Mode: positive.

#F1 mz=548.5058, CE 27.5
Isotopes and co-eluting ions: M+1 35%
strong (>30%): 107.0497 [C7H7O+] 149.0601 [C9H9O2+]
medium (5-30%): 57.0708 [C4H9+] 71.0863 [C5H11+] 80.9486 82.9456 90.9771 96.9627 158.9646 163.1122 [C11H15O+] 167.0705 [C9H11O3+] 216.9232 218.9201 226.9521 227.1283
weak (<5%): 83.0861 85.1019 [C6H13+] 102.0920 123.1171 [C9H15+] 133.0864 219.1749 [C15H23O+] 491.7897
Which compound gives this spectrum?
[M+NH4]+ of C35H62O3; probably Irganox 1076, CCCCCCCCCCCCCCCCCCOC(=O)CCc1cc(C(C)(C)C)c(O)c(C(C)(C)C)c1 or a near isomer. Likely class: Fatty Acyls. (p = 0.82). Retention 22.9 min.
Possible structures for C35H62O3 [M+NH4]+ (probability): Irganox 1076, CCCCCCCCCCCCCCCCCCOC(=O)CCc1cc(C(C)(C)C)c(O)c(C(C)(C)C)c1 0.82; none of these 0.18

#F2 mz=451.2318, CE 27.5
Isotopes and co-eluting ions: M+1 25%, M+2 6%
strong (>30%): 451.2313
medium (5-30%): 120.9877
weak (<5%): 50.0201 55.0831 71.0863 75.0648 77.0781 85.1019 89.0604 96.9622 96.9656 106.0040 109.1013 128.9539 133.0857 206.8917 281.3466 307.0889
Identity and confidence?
Ion formula C22H36NaO8+; adduct and structure open. Another ion of the same compound would help confirm this. Retention 22.9 min.

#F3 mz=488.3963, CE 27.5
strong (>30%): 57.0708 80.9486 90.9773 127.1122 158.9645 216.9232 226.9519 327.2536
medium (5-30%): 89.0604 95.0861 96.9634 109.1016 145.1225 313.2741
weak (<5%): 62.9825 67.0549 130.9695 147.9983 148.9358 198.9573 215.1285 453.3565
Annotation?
Ion formula C27H54NO6+; adduct and structure open. Some main peaks are unassigned, so the spectrum may be mixed. The spectrum may be mixed. Retention 22.9 min.

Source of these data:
Species: Homo sapiens
Instrument: Thermo Q Exactive Orbitrap
Extract: acetonitrile phase (polar lipids)
Clinical group: healthy
Material: adipose tissue
Sample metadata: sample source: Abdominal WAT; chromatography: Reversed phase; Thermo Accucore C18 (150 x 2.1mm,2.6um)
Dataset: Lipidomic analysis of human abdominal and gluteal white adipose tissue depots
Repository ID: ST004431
